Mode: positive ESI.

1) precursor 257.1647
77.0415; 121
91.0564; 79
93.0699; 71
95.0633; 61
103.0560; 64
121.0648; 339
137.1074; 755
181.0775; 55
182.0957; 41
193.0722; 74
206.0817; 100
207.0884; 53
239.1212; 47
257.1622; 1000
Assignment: Low-mass fragments fit 137.1074 C8H13N2+, 93.0699 C7H9+. Ranked ion formulas (unconfirmed): C16H21N2O+ 0.32. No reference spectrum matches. tR 550 s.

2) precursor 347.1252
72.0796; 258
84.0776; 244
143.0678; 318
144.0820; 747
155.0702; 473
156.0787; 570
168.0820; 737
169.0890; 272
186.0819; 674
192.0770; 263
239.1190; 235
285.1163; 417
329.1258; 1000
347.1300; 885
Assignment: Low-mass fragments fit 144.0820 C10H10N+, 72.0796 C4H10N+. No confident formula. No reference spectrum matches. tR 553 s.

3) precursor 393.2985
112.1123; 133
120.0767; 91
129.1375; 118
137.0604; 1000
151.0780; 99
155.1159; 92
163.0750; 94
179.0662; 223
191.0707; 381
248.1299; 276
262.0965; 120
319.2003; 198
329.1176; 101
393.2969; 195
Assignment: Tentative composition C24H41O4+. Confidence 0.54. tR 553 s.
Chance of each structure for C24H40O4 [M+H]+: 2-(3,4-dihydroxyphenyl)ethyl hexadecanoate, CCCCCCCCCCCCCCCC(=O)OCCc1ccc(O)c(O)c1 10% | none of these 90%
Annotated peaks: 137.0604 = C8H9O2+ | 163.0750 = C10H11O2+ | 191.0707 = C11H11O3+ | 393.2969 = C24H41O4+ (precursor)

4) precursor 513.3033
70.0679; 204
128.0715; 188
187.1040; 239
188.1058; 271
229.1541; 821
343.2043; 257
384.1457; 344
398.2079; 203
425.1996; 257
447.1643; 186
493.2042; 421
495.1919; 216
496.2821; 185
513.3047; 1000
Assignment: Low-mass fragments fit 128.0715 C6H10NO2+. No confident formula. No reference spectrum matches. tR 554 s.

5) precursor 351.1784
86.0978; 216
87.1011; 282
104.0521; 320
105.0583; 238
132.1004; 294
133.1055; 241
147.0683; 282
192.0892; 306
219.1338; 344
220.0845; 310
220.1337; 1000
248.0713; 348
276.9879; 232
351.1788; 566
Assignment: Ion C14H28N3O5S+, likely [M+H]+ of C14H27N3O5S; structure open. Likely class: Carboxylic acids and derivatives. What was isolated is the M+1 isotope of that ion. Confidence 0.85. tR 554 s.

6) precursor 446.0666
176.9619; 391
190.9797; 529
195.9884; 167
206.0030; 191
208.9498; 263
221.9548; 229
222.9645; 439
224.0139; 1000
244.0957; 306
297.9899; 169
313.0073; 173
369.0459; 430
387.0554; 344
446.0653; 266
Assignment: Ranked ion formulas (unconfirmed): C18H21ClNO8S+ 0.28. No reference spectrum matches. tR 554 s.

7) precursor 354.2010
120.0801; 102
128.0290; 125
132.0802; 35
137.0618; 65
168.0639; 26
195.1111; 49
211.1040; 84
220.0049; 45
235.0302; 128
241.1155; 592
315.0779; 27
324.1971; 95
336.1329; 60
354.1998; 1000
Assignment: [M+Na]+ of C15H29N3O5; a weak lead is Ser-Ile-Leu, CCC(C)C(NC(=O)C(N)CO)C(=O)NC(CC(C)C)C(=O)O or something close to it. Likely class: Carboxylic acids and derivatives. This ion alone may not settle the call. Confidence 0.50. tR 556 s.
Annotated peaks: 120.0801 = C8H10N+ | 132.0802 = C9H10N+ | 168.0639 = C6H11NNaO3+ (C9H18N2O2 lost) | 195.1111 = C8H16N2NaO2+ (C7H13NO3 lost) | 211.1040 = C8H16N2NaO3+ (C7H13NO2 lost) | 241.1155 = C9H18N2NaO4+ (C6H11NO lost) | 354.1998 = C15H29N3NaO5+ (precursor)

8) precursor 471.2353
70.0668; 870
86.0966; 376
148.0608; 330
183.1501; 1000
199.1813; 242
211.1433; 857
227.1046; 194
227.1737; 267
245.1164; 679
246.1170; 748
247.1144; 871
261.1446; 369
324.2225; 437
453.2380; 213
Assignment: Tentative composition C21H33N4O8+. What was isolated is the M+2 isotope of that ion. Confidence 0.64. tR 558 s.

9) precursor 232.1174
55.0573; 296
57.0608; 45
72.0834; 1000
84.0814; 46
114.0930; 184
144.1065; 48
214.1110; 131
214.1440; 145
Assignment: Tentative composition C10H18NO5+. Much of the strong signal is not assigned to this ion. tR 558 s.

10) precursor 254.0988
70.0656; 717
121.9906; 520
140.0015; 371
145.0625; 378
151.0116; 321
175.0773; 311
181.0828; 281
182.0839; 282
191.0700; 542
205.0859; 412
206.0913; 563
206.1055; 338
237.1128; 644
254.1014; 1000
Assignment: Tentative composition C10H17NNaO5+. This ion alone may not settle the call. Much of the strong signal is not assigned to this ion. tR 558 s.

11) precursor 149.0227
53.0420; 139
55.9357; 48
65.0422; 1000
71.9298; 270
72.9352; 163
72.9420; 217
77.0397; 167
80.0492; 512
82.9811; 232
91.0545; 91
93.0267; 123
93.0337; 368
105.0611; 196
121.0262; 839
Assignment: Low-mass fragments fit 77.0397 C6H5+. No confident formula. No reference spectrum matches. tR 559 s.

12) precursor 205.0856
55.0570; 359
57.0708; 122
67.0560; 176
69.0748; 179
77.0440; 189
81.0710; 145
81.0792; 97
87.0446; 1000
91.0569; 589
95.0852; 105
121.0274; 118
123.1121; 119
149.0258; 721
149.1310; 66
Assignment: Tentative composition C12H13O3+. A better scan would help confirm this. Much of the strong signal is not assigned to this ion. tR 559 s.

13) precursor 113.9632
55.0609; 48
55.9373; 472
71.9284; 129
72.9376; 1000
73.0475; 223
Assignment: Likely inorganic or metal-containing ion. Confidence 0.80. tR 560 s.

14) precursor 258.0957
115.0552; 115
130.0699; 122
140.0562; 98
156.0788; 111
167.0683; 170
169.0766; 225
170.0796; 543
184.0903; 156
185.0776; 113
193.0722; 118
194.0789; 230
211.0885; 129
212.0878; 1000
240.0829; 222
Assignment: Ion formula C14H13N2O3+; adduct and structure open. What was isolated is the M+1 isotope of that ion. tR 561 s.

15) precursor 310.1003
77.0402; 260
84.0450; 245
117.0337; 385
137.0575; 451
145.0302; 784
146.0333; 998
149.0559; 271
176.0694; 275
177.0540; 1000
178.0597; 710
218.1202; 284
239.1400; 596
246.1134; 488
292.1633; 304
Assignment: Losses from the precursor: C5H8O4 to 178.0597. Low-mass fragments fit 84.0450 C4H6NO+. Often a marker: 84.0450 (glutamate or glutamine fragment); isomers are possible. No confident formula. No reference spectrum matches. tR 561 s.

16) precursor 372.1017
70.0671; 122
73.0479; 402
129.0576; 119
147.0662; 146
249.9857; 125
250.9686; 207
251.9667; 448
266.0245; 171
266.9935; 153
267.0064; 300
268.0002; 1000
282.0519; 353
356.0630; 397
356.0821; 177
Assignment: No confident formula. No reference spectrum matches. tR 561 s.

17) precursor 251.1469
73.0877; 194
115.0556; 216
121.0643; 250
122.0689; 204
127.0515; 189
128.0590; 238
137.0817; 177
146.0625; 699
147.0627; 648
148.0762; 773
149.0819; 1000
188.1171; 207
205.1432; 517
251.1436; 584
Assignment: Tentative composition C14H20NO3+. What was isolated is the M+1 isotope of that ion. tR 563 s.

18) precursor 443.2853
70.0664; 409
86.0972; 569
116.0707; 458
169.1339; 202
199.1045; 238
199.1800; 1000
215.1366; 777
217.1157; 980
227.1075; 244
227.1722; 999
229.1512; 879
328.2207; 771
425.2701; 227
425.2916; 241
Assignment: Tentative composition C21H39N4O6+. Confidence 0.54. tR 563 s.
Annotated peaks: 70.0664 = C4H8N+ | 86.0972 = C5H12N+ | 116.0707 = C5H10NO2+ | 169.1339 = C9H17N2O+ | 199.1045 = C4H15N4O5+ | 199.1800 = C11H23N2O+ | 227.1075 = C15H15O2+ | 328.2207 = C16H30N3O4+ (C5H9NO2 lost)

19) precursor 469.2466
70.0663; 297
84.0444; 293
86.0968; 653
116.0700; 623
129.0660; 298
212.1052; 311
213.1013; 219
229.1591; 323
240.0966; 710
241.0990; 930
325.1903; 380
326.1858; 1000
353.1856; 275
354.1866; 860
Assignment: Ion C21H34N5O7+, likely [M+H]+ of C21H33N5O7; structure open. What was isolated is the M+1 isotope of that ion. Confidence 0.79. tR 563 s.

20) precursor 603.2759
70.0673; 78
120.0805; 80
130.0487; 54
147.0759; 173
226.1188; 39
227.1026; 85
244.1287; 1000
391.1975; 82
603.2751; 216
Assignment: Low-mass fragments fit 147.0759 C5H11N2O3+, 120.0805 C8H10N+. No confident formula. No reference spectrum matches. tR 563 s.

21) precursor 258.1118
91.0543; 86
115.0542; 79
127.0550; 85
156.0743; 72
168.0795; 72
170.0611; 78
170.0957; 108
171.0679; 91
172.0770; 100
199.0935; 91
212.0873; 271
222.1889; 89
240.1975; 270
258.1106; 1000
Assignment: Ion C15H16NO3+, likely [M+H]+ of C15H15NO3; structure open. tR 564 s.

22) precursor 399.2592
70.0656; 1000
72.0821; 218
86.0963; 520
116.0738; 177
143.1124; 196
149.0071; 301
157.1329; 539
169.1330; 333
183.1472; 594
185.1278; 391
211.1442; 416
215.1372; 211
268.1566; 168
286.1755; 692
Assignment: Low-mass fragments fit 86.0963 C5H12N+, 70.0656 C4H8N+. Often a marker: 86.0963 (leucine or isoleucine immonium), 70.0656 (proline immonium); isomers are possible. No confident formula. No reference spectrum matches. tR 564 s.

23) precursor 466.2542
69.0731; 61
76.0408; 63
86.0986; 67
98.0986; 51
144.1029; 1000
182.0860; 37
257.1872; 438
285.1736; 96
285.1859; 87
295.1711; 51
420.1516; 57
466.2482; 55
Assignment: Ion C23H36N3O7+, likely [M+H]+ of C23H35N3O7; structure open. Confidence 0.88. tR 565 s.
Annotated peaks: 144.1029 = C7H14NO2+ | 257.1872 = C13H25N2O3+ | 285.1859 = C19H25O2+ (C4H11N3O5 lost) | 295.1711 = C20H23O2+ (C3H13N3O5 lost)

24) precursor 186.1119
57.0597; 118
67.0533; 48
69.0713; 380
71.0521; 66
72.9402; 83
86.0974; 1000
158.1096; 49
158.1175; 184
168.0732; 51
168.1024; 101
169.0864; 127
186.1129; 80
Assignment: Ion C9H16NO3+, likely [M+H]+ of C9H15NO3; structure open. Confidence 0.87. tR 566 s.
Annotated peaks: 67.0533 = C5H7+ (C4H9NO3 lost) | 86.0974 = C5H12N+ (C4H4O3 lost) | 158.1175 = C8H16NO2+ (CO lost) | 168.1024 = C9H14NO2+ (H2O lost) | 169.0864 = C9H13O3+ (NH3 lost) | 186.1129 = C9H16NO3+ (precursor)

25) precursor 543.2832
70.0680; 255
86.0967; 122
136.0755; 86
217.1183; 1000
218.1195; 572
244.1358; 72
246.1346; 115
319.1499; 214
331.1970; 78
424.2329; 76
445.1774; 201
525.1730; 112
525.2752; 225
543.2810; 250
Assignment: Ion C24H40N5O9+, likely [M+H]+ of C24H39N5O9; structure open. What was isolated is the M+1 isotope of that ion. Confidence 0.85. tR 569 s.

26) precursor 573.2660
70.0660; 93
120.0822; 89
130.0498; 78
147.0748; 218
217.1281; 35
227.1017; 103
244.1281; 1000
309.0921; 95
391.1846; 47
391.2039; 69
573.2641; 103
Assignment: Low-mass fragments fit 130.0498 C5H8NO3+, 70.0660 C4H8N+. No confident formula. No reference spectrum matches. tR 569 s.

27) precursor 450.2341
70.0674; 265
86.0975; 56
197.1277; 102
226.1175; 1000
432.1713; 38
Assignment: Tentative composition C21H32N5O6+. Confidence 0.62. tR 570 s.
Annotated peaks: 86.0975 = C5H12N+ | 197.1277 = C10H17N2O2+ | 226.1175 = C10H16N3O3+

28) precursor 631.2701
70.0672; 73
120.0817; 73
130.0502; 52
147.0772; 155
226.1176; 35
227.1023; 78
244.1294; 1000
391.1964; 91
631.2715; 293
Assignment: Low-mass fragments fit 130.0502 C5H8NO3+, 120.0817 C8H10N+. No confident formula. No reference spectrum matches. tR 570 s.

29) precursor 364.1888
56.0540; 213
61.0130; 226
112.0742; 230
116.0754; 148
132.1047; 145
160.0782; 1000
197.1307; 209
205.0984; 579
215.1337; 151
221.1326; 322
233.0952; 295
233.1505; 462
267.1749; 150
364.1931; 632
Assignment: Tentative composition C15H30N3O5S+. Confidence 0.57. tR 571 s.
Chance of each structure for C15H29N3O5S [M+H]+: Met-Thr-Leu, CSCCC(N)C(=O)NC(C(=O)NC(CC(C)C)C(=O)O)C(C)O 19% | Met-Thr-Ile, CCC(C)C(NC(=O)C(NC(=O)C(N)CCSC)C(C)O)C(=O)O 5% | CSCCC(N)C(=O)NC(CCO)C(=O)NC(CC(C)C)C(=O)O (in silico) 4% | Thr-Met-Leu, CSCCC(NC(=O)C(N)C(C)O)C(=O)NC(CC(C)C)C(=O)O 3% | none of these 69%
Annotated peaks: 160.0782 = C7H14NOS+ | 221.1326 = C9H21N2O2S+ (C6H9NO3 lost) | 233.0952 = C9H17N2O3S+ (C6H13NO2 lost) | 233.1505 = C10H21N2O4+ (C5H9NOS lost) | 267.1749 = C11H27N2O3S+ (C4H3NO2 lost) | 364.1931 = C15H30N3O5S+ (precursor)

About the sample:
Source given for the study: vinegar
MS platform: Agilent 5977B,  TripleTOF5600
Material: commercial vinegar
Project: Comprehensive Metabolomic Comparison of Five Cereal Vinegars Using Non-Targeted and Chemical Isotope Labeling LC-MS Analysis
Keywords: GC-MS, LC-MS
Accession: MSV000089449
